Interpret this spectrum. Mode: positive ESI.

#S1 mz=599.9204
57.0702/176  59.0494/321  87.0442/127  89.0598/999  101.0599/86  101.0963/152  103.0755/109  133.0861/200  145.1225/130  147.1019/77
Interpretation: Low-mass fragments fit 147.1019 C7H15O3+, 145.1225 C8H17O2+, 133.0861 C6H13O3+, 103.0755 C5H11O2+, 101.0963 C6H13O+, 101.0599 C5H9O2+, 89.0598 C4H9O2+, 87.0442 C4H7O2+, 59.0494 C3H7O+, 57.0702 C4H9+. Commonly read as 133.0861 (polyethylene glycol unit), 89.0598 (polyethylene glycol unit), though other structures fit. No formula scored well. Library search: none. It comes off at 19.5 min.

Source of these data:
MS platform: Q Exactive HF
Material: river surface water
Method: LC-HRMS Q Exactive HF, positive mode
Extract: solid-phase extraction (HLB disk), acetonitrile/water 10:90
Setting: river, Luxembourg monitoring
Dataset: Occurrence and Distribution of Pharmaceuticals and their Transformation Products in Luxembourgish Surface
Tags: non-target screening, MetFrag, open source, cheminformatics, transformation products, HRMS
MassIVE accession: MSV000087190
